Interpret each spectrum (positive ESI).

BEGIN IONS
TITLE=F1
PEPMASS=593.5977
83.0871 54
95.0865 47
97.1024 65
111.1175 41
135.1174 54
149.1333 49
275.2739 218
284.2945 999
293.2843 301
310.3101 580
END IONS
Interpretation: Best ion formula, uncertain: C38H77N2O2+. Elutes at 558 s.
Peaks: 83.0871: C6H11+; 95.0865: C7H11+; 97.1024: C7H13+; 111.1175: C8H15+; 135.1174: C10H15+; 149.1333: C11H17+; 275.2739: C20H35+; 284.2945: C18H38NO+; 293.2843: C20H37O+; 310.3101: C20H40NO+

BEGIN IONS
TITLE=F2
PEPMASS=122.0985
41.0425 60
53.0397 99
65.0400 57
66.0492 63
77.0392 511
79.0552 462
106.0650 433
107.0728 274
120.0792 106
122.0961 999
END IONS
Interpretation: Low-mass fragments fit 79.0552 C6H7+, 77.0392 C6H5+, 65.0400 C5H5+, 53.0397 C4H5+. Elutes at 539 s.

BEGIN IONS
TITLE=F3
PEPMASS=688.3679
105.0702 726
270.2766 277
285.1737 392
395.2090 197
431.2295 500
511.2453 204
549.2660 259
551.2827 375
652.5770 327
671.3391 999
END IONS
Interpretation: Losses from the precursor: NH3 to 671.3391. Low-mass fragments fit 105.0702 C8H9+. Formula candidates: C37H54NO11+, score 0.39. Elutes at 542 s.

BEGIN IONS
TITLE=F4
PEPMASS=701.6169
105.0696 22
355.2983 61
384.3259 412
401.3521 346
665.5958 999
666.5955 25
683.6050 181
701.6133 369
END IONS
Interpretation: Tentatively CCCCCCC(O)CCCCCCCCCCC(=O)NCc1cccc(CNC(=O)CCCCCCCCCCC(O)CCCCCC)c1 or a related isomer (C44H80N2O4, [M+H]+). Elutes at 547 s.
Peaks: 384.3259: C26H42NO+; 401.3521: C26H45N2O+; 665.5958: C44H77N2O2+ (loss of 2 H2O); 683.6050: C44H79N2O3+ (loss of H2O); 701.6133: C44H81N2O4+ (precursor)
Candidates for C44H80N2O4 [M+H]+, with the chance of each: CCCCCCC(O)CCCCCCCCCCC(=O)NCc1cccc(CNC(=O)CCCCCCCCCCC(O)CCCCCC)c1 (55%); CCCCCCC(O)CCCCCCCCCCC(=O)NCc1ccc(CNC(=O)CCCCCCCCCCC(O)CCCCCC)cc1 (5%); not listed (40%)

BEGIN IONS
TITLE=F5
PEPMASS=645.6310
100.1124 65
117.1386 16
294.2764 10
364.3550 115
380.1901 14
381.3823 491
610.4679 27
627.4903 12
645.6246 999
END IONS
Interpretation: Likely N-[6-[[(Z)-octadec-9-enoyl]amino]hexyl]octadec-9-enamide, CCCCCCCCC=CCCCCCCCC(=O)NCCCCCCNC(=O)CCCCCCCC=CCCCCCCCC or a close isomer (C42H80N2O2, [M+H]+). Elutes at 554 s.
Peaks: 100.1124: C6H14N+; 364.3550: C24H46NO+; 381.3823: C24H49N2O+; 645.6246: C42H81N2O2+ (precursor)
Candidates for C42H80N2O2 [M+H]+, with the chance of each: N-[6-[[(Z)-octadec-9-enoyl]amino]hexyl]octadec-9-enamide, CCCCCCCCC=CCCCCCCCC(=O)NCCCCCCNC(=O)CCCCCCCC=CCCCCCCCC (73%); not listed (27%)

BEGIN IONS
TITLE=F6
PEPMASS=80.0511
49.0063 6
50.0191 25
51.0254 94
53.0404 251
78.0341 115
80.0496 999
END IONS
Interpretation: The ion is C5H6N+. Elutes at 546 s.

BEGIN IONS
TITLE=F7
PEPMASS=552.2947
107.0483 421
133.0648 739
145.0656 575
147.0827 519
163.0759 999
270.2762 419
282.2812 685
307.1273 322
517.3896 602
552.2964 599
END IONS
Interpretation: Best ion formula, uncertain: C32H42NO7+. A better scan would help confirm this. Elutes at 546 s.
Peaks: 107.0483: C7H7O+; 133.0648: C9H9O+; 145.0656: C10H9O+; 163.0759: C10H11O2+; 552.2964: C32H42NO7+ (precursor)

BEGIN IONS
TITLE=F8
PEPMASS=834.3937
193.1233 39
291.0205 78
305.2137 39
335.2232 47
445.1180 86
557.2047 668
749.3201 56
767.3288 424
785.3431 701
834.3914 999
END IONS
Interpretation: Best ion formula, uncertain: C41H66Cl2NO12+. Elutes at 544 s.
Peaks: 193.1233: C12H17O2+; 335.2232: C20H31O4+; 557.2047: C28H39Cl2O7+; 749.3201: C40H55Cl2O9+ (loss of CH11NO3); 767.3288: C40H57Cl2O10+ (loss of CH9NO2); 785.3431: C40H59Cl2O11+ (loss of CH7NO); 834.3914: C41H66Cl2NO12+ (precursor)
Candidates for C41H62Cl2O12 [M+NH4]+, with the chance of each: COC1CC(CC2OC(C(C)C(=O)O)C(C)CC2C)OC2(OC(C)(C3CCC(C)(C(O)C(OC)C(C)OC(=O)c4c(C)c(Cl)cc(Cl)c4O)O3)CC2C)C1C (20%); not listed (80%)

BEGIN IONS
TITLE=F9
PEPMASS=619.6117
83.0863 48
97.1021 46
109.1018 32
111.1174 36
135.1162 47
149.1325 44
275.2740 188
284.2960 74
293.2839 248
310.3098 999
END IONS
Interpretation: Best ion formula, uncertain: C40H79N2O2+. Elutes at 558 s.
Peaks: 83.0863: C6H11+; 97.1021: C7H13+; 135.1162: C10H15+; 149.1325: C11H17+; 275.2740: C20H35+; 284.2960: C18H38NO+; 293.2839: C20H37O+; 310.3098: C20H40NO+

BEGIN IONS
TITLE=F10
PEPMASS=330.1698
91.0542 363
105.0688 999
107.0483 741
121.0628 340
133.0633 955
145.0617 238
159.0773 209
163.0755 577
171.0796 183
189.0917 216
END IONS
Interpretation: Tentatively c1cc(OCC2CO2)ccc1Cc1ccc(OCC2CO2)cc1 or a related isomer (C19H20O4, [M+NH4]+). Elutes at 540 s.
Peaks: 91.0542: C7H7+; 105.0688: C8H9+; 107.0483: C7H7O+; 133.0633: C9H9O+; 163.0755: C10H11O2+; 171.0796: C12H11O+; 189.0917: C12H13O2+
Candidates for C19H20O4 [M+NH4]+, with the chance of each: c1cc(OCC2CO2)ccc1Cc1ccc(OCC2CO2)cc1 (30%); c1ccc(OCC2CO2)c(Cc2ccccc2OCC2CO2)c1 (12%); c1ccc(OCC2CO2)c(Cc2ccc(OCC3CO3)cc2)c1 (7%); not listed (51%)

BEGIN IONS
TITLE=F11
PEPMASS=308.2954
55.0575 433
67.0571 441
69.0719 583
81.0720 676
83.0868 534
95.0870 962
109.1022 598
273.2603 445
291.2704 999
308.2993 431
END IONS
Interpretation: C20H38NO+; most likely C20H37NO as [M+H]+. No structure assigned. Elutes at 540 s.
Peaks: 83.0868: C6H11+; 95.0870: C7H11+; 109.1022: C8H13+; 273.2603: C20H33+ (loss of H2O + NH3); 291.2704: C20H35O+ (loss of NH3)

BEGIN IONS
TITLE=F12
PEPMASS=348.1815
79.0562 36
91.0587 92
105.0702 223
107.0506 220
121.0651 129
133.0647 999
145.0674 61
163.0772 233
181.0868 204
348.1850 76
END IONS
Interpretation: C19H26NO5+; most likely C19H22O5 as [M+NH4]+. No structure assigned. Elutes at 546 s.
Peaks: 105.0702: C8H9+; 107.0506: C7H7O+; 121.0651: C8H9O+; 133.0647: C9H9O+; 163.0772: C10H11O2+; 181.0868: C10H13O3+; 348.1850: C19H26NO5+ (precursor)
Candidates for C19H22O5 [M+NH4]+, with the chance of each: OCC(O)COc1ccc(Cc2ccc(OCC3CO3)cc2)cc1 (18%); OCC(O)COc1ccccc1Cc1ccccc1OCC1CO1 (6%); OCC(O)COc1ccccc1Cc1ccc(OCC2CO2)cc1 (5%); not listed (71%)

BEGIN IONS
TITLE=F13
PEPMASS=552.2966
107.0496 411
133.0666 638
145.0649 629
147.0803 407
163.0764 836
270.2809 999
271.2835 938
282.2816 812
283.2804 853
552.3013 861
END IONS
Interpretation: Best ion formula, uncertain: C32H42NO7+. A better scan would help confirm this. Elutes at 544 s.

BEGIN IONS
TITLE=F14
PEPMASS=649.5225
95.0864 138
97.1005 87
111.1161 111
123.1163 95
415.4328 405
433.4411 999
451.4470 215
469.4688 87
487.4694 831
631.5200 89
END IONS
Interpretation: C36H73O9+; most likely C36H72O9 as [M+H]+. No structure assigned. Elutes at 550 s.

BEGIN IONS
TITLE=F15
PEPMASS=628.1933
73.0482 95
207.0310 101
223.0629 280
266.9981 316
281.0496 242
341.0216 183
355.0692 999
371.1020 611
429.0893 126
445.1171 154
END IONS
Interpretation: Unknown. Elutes at 547 s.

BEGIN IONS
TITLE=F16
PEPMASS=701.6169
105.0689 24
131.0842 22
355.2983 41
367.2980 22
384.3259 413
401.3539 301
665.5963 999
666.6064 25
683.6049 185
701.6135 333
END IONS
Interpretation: Tentatively CCCCCCC(O)CCCCCCCCCCC(=O)NCc1cccc(CNC(=O)CCCCCCCCCCC(O)CCCCCC)c1 or a related isomer (C44H80N2O4, [M+H]+). Elutes at 549 s.
Peaks: 384.3259: C26H42NO+; 401.3539: C26H45N2O+; 665.5963: C44H77N2O2+ (loss of 2 H2O); 683.6049: C44H79N2O3+ (loss of H2O); 701.6135: C44H81N2O4+ (precursor)
Candidates for C44H80N2O4 [M+H]+, with the chance of each: CCCCCCC(O)CCCCCCCCCCC(=O)NCc1cccc(CNC(=O)CCCCCCCCCCC(O)CCCCCC)c1 (55%); CCCCCCC(O)CCCCCCCCCCC(=O)NCc1ccc(CNC(=O)CCCCCCCCCCC(O)CCCCCC)cc1 (5%); not listed (40%)

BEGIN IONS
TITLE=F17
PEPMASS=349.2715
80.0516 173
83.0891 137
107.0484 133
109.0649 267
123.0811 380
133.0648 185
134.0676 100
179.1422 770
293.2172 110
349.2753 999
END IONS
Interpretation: Best ion formula, uncertain: C22H37O3+. A better scan would help confirm this. Elutes at 543 s.
Peaks: 107.0484: C7H7O+; 109.0649: C7H9O+; 123.0811: C8H11O+; 133.0648: C9H9O+; 179.1422: C12H19O+; 349.2753: C22H37O3+ (precursor)
Candidates for C22H36O3 [M+H]+, with the chance of each: CCCC=Cc1oc(CCCCCCCCCCC(=O)O)c(C)c1C (14%); 12,15-Epoxy-13,14-dimethyleicosa-10,12,14-trienoic acid, CCCCCc1oc(C=CCCCCCCCCC(=O)O)c(C)c1C (13%); not listed (73%)

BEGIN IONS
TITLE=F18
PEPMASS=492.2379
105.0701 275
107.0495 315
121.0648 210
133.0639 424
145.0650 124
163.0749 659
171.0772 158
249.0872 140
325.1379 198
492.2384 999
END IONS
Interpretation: C29H34NO6+; most likely C29H30O6 as [M+NH4]+. No structure assigned. Elutes at 546 s.
Peaks: 105.0701: C8H9+; 107.0495: C7H7O+; 121.0648: C8H9O+; 133.0639: C9H9O+; 145.0650: C10H9O+; 163.0749: C10H11O2+; 492.2384: C29H34NO6+ (precursor)
Candidates for C29H30O6 [M+NH4]+, with the chance of each: c1ccc(OCC2CO2)c(Cc2cccc(Cc3ccccc3OCC3CO3)c2OCC2CO2)c1 (9%); CC(c1ccc(OCC2CO2)cc1)(c1ccc(OCC2CO2)cc1)c1ccc(OCC2CO2)cc1 (6%); c1cc(OCC2CO2)ccc1Cc1ccc(Cc2ccc(OCC3CO3)cc2)c(OCC2CO2)c1 (4%); not listed (81%)

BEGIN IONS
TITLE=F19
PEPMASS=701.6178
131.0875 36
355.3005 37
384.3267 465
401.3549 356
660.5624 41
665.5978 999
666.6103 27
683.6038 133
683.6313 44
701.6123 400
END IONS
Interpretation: Tentatively CCCCCCC(O)CCCCCCCCCCC(=O)NCc1cccc(CNC(=O)CCCCCCCCCCC(O)CCCCCC)c1 or a related isomer (C44H80N2O4, [M+H]+). Elutes at 541 s.
Peaks: 384.3267: C26H42NO+; 401.3549: C26H45N2O+; 665.5978: C44H77N2O2+ (loss of 2 H2O); 683.6038: C44H79N2O3+ (loss of H2O); 701.6123: C44H81N2O4+ (precursor)
Candidates for C44H80N2O4 [M+H]+, with the chance of each: CCCCCCC(O)CCCCCCCCCCC(=O)NCc1cccc(CNC(=O)CCCCCCCCCCC(O)CCCCCC)c1 (55%); CCCCCCC(O)CCCCCCCCCCC(=O)NCc1ccc(CNC(=O)CCCCCCCCCCC(O)CCCCCC)cc1 (5%); not listed (40%)

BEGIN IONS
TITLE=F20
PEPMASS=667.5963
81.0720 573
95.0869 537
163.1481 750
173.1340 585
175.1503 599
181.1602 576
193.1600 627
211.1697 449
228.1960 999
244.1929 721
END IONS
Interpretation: Low-mass fragments fit 95.0869 C7H11+. Formula candidates: C40H79N2O5+, score 0.25. Elutes at 540 s.

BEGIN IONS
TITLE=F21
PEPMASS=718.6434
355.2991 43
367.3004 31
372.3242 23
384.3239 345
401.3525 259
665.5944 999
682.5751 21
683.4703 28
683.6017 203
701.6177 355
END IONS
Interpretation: C44H84N3O4+; most likely C44H80N2O4 as [M+NH4]+. No structure assigned. Elutes at 549 s.
Peaks: 401.3525: C26H45N2O+; 665.5944: C44H77N2O2+ (loss of 2 H2O + NH3); 701.6177: C44H81N2O4+ (loss of NH3)
Candidates for C44H80N2O4 [M+NH4]+, with the chance of each: CCCCCCC(O)CCCCCCCCCCC(=O)NCc1cccc(CNC(=O)CCCCCCCCCCC(O)CCCCCC)c1 (30%); CCCCCCC(O)CCCCCCCCCCC(=O)NCc1ccc(CNC(=O)CCCCCCCCCCC(O)CCCCCC)cc1 (8%); not listed (62%)

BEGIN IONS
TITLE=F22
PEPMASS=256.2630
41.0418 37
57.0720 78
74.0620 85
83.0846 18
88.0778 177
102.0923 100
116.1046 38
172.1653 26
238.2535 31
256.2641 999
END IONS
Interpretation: The ion is C16H34NO+. A better scan would help confirm this. Elutes at 542 s.

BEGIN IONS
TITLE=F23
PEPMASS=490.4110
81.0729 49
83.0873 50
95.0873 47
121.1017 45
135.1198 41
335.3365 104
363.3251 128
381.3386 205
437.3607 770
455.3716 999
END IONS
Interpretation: A weak lead: MG 24:1;O2, C27H52O6, [M+NH4]+. Elutes at 541 s.
Peaks: 83.0873: C6H11+; 95.0873: C7H11+; 121.1017: C9H13+; 363.3251: C24H43O2+; 381.3386: C24H45O3+; 437.3607: C27H49O4+ (loss of 2 H2O + NH3); 455.3716: C27H51O5+ (loss of H2O + NH3)

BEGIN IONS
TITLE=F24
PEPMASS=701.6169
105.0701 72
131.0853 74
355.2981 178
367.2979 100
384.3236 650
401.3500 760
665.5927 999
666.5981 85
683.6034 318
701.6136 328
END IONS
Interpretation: Tentatively CCCCCCC(O)CCCCCCCCCCC(=O)NCc1cccc(CNC(=O)CCCCCCCCCCC(O)CCCCCC)c1 or a related isomer (C44H80N2O4, [M+H]+). Likely class: Fatty Acyls. Elutes at 552 s.
Peaks: 105.0701: C8H9+; 131.0853: C10H11+; 665.5927: C44H77N2O2+ (loss of 2 H2O); 683.6034: C44H79N2O3+ (loss of H2O); 701.6136: C44H81N2O4+ (precursor)
Candidates for C44H80N2O4 [M+H]+, with the chance of each: CCCCCCC(O)CCCCCCCCCCC(=O)NCc1cccc(CNC(=O)CCCCCCCCCCC(O)CCCCCC)c1 (55%); CCCCCCC(O)CCCCCCCCCCC(=O)NCc1ccc(CNC(=O)CCCCCCCCCCC(O)CCCCCC)cc1 (5%); not listed (40%)

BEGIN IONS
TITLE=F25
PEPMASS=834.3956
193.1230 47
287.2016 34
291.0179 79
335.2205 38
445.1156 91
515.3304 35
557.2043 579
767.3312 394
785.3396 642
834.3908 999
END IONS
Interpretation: Best ion formula, uncertain: C41H66Cl2NO12+. Elutes at 544 s.
Peaks: 193.1230: C12H17O2+; 287.2016: C19H27O2+; 335.2205: C20H31O4+; 557.2043: C28H39Cl2O7+; 767.3312: C40H57Cl2O10+ (loss of CH9NO2); 785.3396: C40H59Cl2O11+ (loss of CH7NO); 834.3908: C41H66Cl2NO12+ (precursor)
Candidates for C41H62Cl2O12 [M+NH4]+, with the chance of each: COC1CC(CC2OC(C(C)C(=O)O)C(C)CC2C)OC2(OC(C)(C3CCC(C)(C(O)C(OC)C(C)OC(=O)c4c(C)c(Cl)cc(Cl)c4O)O3)CC2C)C1C (20%); not listed (80%)

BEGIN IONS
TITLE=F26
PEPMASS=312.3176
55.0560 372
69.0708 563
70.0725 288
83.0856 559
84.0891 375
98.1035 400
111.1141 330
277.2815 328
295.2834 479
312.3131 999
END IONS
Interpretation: Losses from the precursor: H2O + NH3 to 277.2815. Low-mass fragments fit 83.0856 C6H11+, 69.0708 C5H9+. Elutes at 559 s.

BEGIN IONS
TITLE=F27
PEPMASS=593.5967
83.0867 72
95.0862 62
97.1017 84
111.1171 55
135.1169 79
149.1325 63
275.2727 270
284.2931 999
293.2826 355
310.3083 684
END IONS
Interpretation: Best ion formula, uncertain: C38H77N2O2+. Elutes at 561 s.
Peaks: 83.0867: C6H11+; 95.0862: C7H11+; 97.1017: C7H13+; 111.1171: C8H15+; 135.1169: C10H15+; 149.1325: C11H17+; 275.2727: C20H35+; 284.2931: C18H38NO+; 293.2826: C20H37O+; 310.3083: C20H40NO+

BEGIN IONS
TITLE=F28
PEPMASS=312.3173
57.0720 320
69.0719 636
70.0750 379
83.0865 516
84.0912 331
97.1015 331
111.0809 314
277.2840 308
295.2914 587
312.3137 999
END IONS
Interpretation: Losses from the precursor: NH3 to 295.2914. Low-mass fragments fit 97.1015 C7H13+, 83.0865 C6H11+. Elutes at 560 s.

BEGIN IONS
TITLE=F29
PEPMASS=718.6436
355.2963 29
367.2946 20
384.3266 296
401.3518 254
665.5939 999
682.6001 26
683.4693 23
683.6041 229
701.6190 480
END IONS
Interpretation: C44H84N3O4+; most likely C44H80N2O4 as [M+NH4]+. No structure assigned. Elutes at 550 s.
Peaks: 384.3266: C26H42NO+; 401.3518: C26H45N2O+; 665.5939: C44H77N2O2+ (loss of 2 H2O + NH3); 683.6041: C44H79N2O3+ (loss of H2O + NH3); 701.6190: C44H81N2O4+ (loss of NH3)
Candidates for C44H80N2O4 [M+NH4]+, with the chance of each: CCCCCCC(O)CCCCCCCCCCC(=O)NCc1cccc(CNC(=O)CCCCCCCCCCC(O)CCCCCC)c1 (30%); CCCCCCC(O)CCCCCCCCCCC(=O)NCc1ccc(CNC(=O)CCCCCCCCCCC(O)CCCCCC)cc1 (8%); not listed (62%)

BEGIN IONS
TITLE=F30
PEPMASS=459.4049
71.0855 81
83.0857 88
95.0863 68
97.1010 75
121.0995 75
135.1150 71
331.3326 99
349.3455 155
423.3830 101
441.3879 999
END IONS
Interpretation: The ion is C27H55O5+. Elutes at 550 s.

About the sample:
Source given for the study: unidentified soil organisms
MS platform: TripleTOF 5600
This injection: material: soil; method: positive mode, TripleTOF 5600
Data set: Nitrogen deposition soil samples
